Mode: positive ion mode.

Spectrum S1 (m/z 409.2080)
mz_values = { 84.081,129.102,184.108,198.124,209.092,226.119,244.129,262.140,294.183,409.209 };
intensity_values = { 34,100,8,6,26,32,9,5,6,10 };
ion = ["C5H10N+","C6H13N2O+","C8H14N3O2+","C9H16N3O2+","C10H13N2O3+","C10H16N3O3+","C10H18N3O4+","C10H20N3O5+","C15H24N3O3+","C19H29N4O6+ precursor"]
Call: [M+H]+ of C19H28N4O6; probably Asp-Lys-Phe, NCCCCC(NC(=O)C(N)CC(=O)O)C(=O)NC(Cc1ccccc1)C(=O)O or a near isomer. Class: Polypeptides. Eluted at 0.6 min.
Chance of each structure for C19H28N4O6 [M+H]+: Asp-Lys-Phe, NCCCCC(NC(=O)C(N)CC(=O)O)C(=O)NC(Cc1ccccc1)C(=O)O 0.71; none of these 0.29

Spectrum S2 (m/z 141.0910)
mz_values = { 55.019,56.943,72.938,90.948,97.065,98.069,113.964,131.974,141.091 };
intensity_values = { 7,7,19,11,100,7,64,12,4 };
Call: The ion is C8H13O2+. Some main peaks are unassigned, so the spectrum may be mixed. Eluted at 0.7 min.

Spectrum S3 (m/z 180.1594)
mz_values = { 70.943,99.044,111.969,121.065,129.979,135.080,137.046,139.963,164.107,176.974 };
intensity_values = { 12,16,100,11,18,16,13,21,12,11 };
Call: Likely inorganic or metal-containing ion. A better scan would help confirm this. Eluted at 0.7 min.

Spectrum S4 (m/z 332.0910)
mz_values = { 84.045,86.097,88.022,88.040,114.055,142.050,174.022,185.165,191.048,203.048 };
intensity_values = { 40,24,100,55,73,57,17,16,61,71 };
ion = ["C4H6NO+","C5H12N+","C3H6NS+","C3H6NO2+","C5H8NO2+","C6H8NO3+","C6H8NO3S+","","C6H11N2O3S+","C7H11N2O3S+"]
Call: Likely formula C12H17N3O6S ([M+H]+, ion C12H18N3O6S+). Class: Carboxylic acids and derivatives. Eluted at 0.7 min.

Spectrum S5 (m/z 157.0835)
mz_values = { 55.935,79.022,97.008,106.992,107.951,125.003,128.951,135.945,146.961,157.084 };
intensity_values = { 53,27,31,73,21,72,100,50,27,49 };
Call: Best ion formula, uncertain: C6H14NaO3+. This ion alone may not settle the call. Some main peaks are unassigned, so the spectrum may be mixed. Eluted at 0.6 min.

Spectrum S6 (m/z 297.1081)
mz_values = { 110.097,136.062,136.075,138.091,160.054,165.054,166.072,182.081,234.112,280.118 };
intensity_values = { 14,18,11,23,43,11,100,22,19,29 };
ion = ["C7H12N+","C4H10NO4+","C8H10NO+","C8H12NO+","","C9H9O3+","C5H12NO5+","C9H12NO3+","",""]
Call: [M+H]+ of C13H16N2O6; a weak lead is Aspartyltyrosine, NC(CC(=O)O)C(=O)NC(Cc1ccc(O)cc1)C(=O)O or something close to it. Eluted at 0.5 min.
Chance of each structure for C13H16N2O6 [M+H]+: Aspartyltyrosine, NC(CC(=O)O)C(=O)NC(Cc1ccc(O)cc1)C(=O)O 0.39; none of these 0.61

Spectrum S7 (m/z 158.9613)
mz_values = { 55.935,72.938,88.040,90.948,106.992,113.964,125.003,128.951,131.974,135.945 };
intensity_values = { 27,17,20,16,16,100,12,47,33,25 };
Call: Likely inorganic or metal-containing ion. Eluted at 0.4 min.

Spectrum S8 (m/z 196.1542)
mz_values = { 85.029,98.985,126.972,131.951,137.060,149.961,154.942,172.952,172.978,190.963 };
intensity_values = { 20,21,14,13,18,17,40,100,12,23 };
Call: Best ion formula, uncertain: C8H22NO4+. The call may need more than this one scan. Some main peaks are unassigned, so the spectrum may be mixed. Eluted at 0.4 min.

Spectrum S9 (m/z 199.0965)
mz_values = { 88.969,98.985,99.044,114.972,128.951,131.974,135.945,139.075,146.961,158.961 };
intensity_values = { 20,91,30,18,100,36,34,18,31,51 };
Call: The ion is C10H15O4+. A better scan would help confirm this. Some main peaks are unassigned, so the spectrum may be mixed. Eluted at 0.7 min.

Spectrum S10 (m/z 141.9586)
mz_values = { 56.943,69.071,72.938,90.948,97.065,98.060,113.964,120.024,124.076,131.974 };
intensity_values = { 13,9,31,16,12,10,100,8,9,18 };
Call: Likely inorganic or metal-containing ion. Eluted at 0.4 min.

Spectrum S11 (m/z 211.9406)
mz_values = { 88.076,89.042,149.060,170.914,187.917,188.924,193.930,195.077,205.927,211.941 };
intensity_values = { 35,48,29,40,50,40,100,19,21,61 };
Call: Likely inorganic or metal-containing ion. Eluted at 0.4 min.

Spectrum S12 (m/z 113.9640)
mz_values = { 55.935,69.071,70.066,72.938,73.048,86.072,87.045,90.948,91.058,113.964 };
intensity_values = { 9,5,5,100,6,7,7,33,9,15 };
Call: Reads as iron adduct ion (FeC2H4NO+). Eluted at 0.5 min.

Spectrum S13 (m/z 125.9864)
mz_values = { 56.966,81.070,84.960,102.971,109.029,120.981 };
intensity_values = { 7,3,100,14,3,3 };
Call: Reads as calcium adduct ion (CaC3H4NO2+). Eluted at 0.5 min.

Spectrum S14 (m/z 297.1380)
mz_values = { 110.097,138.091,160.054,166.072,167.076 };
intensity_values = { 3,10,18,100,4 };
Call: By mass alone: 138.091 C8H12NO+. Eluted at 0.4 min.

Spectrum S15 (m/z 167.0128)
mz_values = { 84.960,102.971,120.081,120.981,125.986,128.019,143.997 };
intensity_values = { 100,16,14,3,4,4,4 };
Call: Reads as calcium adduct ion (CaC5H7N2O2+). Eluted at 0.7 min.

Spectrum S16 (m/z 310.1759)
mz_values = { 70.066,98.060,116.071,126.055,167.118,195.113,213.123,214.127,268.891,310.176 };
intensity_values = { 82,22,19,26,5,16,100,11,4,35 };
ion = ["C4H8N+","C5H8NO+","C5H10NO2+","C6H8NO2+","C9H15N2O+","C10H15N2O2+","C10H17N2O3+ (loss of C5H7NO)","","","C15H24N3O4+ precursor"]
Call: [M+H]+ of C15H23N3O4; probably Pro-Pro-Pro, O=C(O)C1CCCN1C(=O)C1CCCN1C(=O)C1CCCN1 or a near isomer. Class: Polypeptides. Eluted at 0.4 min.
Chance of each structure for C15H23N3O4 [M+H]+: Pro-Pro-Pro, O=C(O)C1CCCN1C(=O)C1CCCN1C(=O)C1CCCN1 0.78; none of these 0.22

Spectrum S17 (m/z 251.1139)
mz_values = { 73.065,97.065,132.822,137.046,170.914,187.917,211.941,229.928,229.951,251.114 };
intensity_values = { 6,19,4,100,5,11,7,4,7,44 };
ion = ["C4H9O+","C6H9O+","","C5H5N4O+","","","","","","C11H15N4O3+ precursor"]
Call: Likely formula C11H14N4O3 ([M+H]+, ion C11H15N4O3+). A better scan would help confirm this. Eluted at 0.7 min.
Chance of each structure for C11H14N4O3 [M+H]+: O=C(O)CCCCCn1cnc2c(=O)[nH]cnc21 (in silico) 0.11; Aristeromycin M, CC1CC(n2cnc3c(=O)[nH]cnc32)C(O)C1O 0.07; none of these 0.82

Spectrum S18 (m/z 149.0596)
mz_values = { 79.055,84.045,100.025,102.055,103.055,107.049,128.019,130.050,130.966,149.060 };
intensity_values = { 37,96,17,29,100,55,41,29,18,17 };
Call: Likely formula C9H8O2 ([M+H]+, ion C9H9O2+). Some main peaks are unassigned, so the spectrum may be mixed. Eluted at 0.5 min.

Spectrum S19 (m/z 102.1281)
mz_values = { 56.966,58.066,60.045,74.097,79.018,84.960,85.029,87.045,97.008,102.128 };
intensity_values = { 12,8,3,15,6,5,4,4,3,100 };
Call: Tentatively Triethylamine, CCN(CC)CC (C6H15N, [M+H]+). Eluted at 0.7 min.

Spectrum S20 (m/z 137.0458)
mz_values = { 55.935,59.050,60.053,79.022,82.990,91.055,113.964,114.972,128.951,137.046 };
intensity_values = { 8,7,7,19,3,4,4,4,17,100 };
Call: The ion is C5H5N4O+. A better scan would help confirm this. Eluted at 0.6 min.

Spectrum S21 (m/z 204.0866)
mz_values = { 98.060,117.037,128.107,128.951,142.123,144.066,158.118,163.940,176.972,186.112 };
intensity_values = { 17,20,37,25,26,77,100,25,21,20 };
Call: Likely formula C8H13NO5 ([M+H]+, ion C8H14NO5+). Some main peaks are unassigned, so the spectrum may be mixed. Eluted at 0.5 min.

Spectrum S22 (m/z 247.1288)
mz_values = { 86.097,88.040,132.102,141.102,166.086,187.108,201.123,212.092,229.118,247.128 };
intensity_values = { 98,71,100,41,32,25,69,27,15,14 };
ion = ["C5H12N+","C3H6NO2+","C6H14NO2+","C7H13N2O+","C9H12NO2+ (loss of CH7NO3)","C8H15N2O3+ (loss of C2H4O2)","C9H17N2O3+ (loss of CH2O2)","C10H14NO4+ (loss of H2O + NH3)","C10H17N2O4+ (loss of H2O)","C10H19N2O5+ precursor"]
Call: Likely formula C10H18N2O5 ([M+H]+, ion C10H19N2O5+). Class: Carboxylic acids and derivatives. Eluted at 0.7 min.
Chance of each structure for C10H18N2O5 [M+H]+: aspartylleucine, CC(C)CC(NC(=O)C(N)CC(=O)O)C(=O)O 0.30; Asp-Ile, CCC(C)C(NC(=O)C(N)CC(=O)O)C(=O)O 0.23; none of these 0.47

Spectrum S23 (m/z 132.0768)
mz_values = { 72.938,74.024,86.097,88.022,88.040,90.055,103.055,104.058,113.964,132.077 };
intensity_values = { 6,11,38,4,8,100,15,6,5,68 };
ion = ["","C2H4NO2+ (loss of C2H6N2)","","","C3H6NO2+ (loss of CH4N2)","C3H8NO2+ (loss of CH2N2)","","","","C4H10N3O2+ precursor"]
Call: Likely Creatine, CN(CC(=O)O)C(=N)N (C4H9N3O2, [M+H]+). Class: Carboxylic acids and derivatives. Eluted at 0.5 min.
Chance of each structure for C4H9N3O2 [M+H]+: Creatine, CN(CC(=O)O)C(=N)N 0.85; none of these 0.15

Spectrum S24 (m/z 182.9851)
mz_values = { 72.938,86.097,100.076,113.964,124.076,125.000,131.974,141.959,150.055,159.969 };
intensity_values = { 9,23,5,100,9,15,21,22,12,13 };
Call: Likely inorganic or metal-containing ion. Eluted at 0.4 min.

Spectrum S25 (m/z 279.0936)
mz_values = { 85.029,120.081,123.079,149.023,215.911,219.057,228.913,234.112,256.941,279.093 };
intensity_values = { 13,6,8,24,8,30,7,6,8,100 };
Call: By mass alone: 120.081 C8H10N+. Often a marker: 120.081 (phenylalanine immonium); isomers are possible. Eluted at 0.6 min.

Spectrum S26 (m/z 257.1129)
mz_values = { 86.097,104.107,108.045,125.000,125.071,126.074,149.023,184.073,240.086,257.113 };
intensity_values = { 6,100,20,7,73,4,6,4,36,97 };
ion = ["C5H12N+","C5H14NO+","C6H6NO+","","C6H9N2O+","","C8H5O3+","","C11H14NO5+ (loss of NH3)","C11H17N2O5+ precursor"]
Call: Tentatively 1-(beta-Ribofuranosyl)-1,4-dihydronicotinamide, NC(=O)C1=CN(C2OC(CO)C(O)C2O)C=CC1 (C11H16N2O5, [M+H]+). Eluted at 0.4 min.
Chance of each structure for C11H16N2O5 [M+H]+: 1-(beta-Ribofuranosyl)-1,4-dihydronicotinamide, NC(=O)C1=CN(C2OC(CO)C(O)C2O)C=CC1 0.52; O=C(NC1OC(CO)C(O)C1O)C1=CN=CCC1 0.04; none of these 0.44

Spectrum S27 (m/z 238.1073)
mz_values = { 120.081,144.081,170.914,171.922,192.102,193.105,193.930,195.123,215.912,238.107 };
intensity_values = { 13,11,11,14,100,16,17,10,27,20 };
ion = ["C8H10N+","C10H10N+ (loss of C2H6O4)","","","C11H14NO2+ (loss of CH2O2)","","","","","C12H16NO4+ precursor"]
Call: Likely formula C12H15NO4 ([M+H]+, ion C12H16NO4+). Class: Carboxylic acids and derivatives. Eluted at 0.5 min.

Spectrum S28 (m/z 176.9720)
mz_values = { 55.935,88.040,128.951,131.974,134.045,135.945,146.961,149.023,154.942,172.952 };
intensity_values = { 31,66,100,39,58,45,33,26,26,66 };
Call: Likely inorganic or metal-containing ion. Eluted at 0.7 min.

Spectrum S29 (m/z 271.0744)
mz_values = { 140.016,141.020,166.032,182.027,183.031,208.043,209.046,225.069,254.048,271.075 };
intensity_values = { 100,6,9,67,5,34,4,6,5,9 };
ion = ["C6H6NOS+","","C8H8NOS+","C8H8NO2S+ from *Sc1cc(NC(C)=O)ccc1O","","C10H10NO2S+ (loss of CH5NO2)","","C10H13N2O2S+ (loss of CH2O2)","C11H12NO4S+ (loss of NH3)","C11H15N2O4S+ precursor"]
Call: Likely 3-(Cystein-S-yl)paracetamol, CC(=O)Nc1ccc(O)c(SCC(N)C(=O)O)c1 (C11H14N2O4S, [M+H]+). Class: Carboxylic acids and derivatives. Eluted at 0.5 min.
Chance of each structure for C11H14N2O4S [M+H]+: 3-(Cystein-S-yl)paracetamol, CC(=O)Nc1ccc(O)c(SCC(N)C(=O)O)c1 0.76; none of these 0.24

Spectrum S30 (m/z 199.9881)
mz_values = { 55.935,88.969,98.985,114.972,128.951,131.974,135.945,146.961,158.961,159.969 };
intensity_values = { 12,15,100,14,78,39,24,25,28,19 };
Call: Likely inorganic or metal-containing ion. Eluted at 0.6 min.

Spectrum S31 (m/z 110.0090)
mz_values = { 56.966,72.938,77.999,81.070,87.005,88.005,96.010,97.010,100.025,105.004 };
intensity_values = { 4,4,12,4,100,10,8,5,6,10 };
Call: Reads as magnesium adduct ion (MgC3H4NO2+). Eluted at 0.7 min.

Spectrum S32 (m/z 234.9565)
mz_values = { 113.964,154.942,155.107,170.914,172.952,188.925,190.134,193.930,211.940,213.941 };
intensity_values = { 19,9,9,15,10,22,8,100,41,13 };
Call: Likely inorganic or metal-containing ion. Eluted at 0.7 min.

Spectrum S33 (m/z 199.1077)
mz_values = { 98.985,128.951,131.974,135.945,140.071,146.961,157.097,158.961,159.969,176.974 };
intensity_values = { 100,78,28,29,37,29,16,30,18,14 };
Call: The ion is C9H15N2O3+. A better scan would help confirm this. Some main peaks are unassigned, so the spectrum may be mixed. Eluted at 0.5 min.

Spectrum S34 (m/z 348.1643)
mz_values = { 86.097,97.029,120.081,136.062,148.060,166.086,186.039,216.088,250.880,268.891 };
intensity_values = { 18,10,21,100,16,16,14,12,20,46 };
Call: By mass alone: 136.062 C5H6N5+, 120.081 C8H10N+, 97.029 C5H5O2+, 86.097 C5H12N+. Often a marker: 136.062 (protonated adenine), 120.081 (phenylalanine immonium), 86.097 (leucine or isoleucine immonium); isomers are possible. Eluted at 0.5 min.

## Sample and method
Study organism: Homo sapiens
Instrument: Q Exactive
Study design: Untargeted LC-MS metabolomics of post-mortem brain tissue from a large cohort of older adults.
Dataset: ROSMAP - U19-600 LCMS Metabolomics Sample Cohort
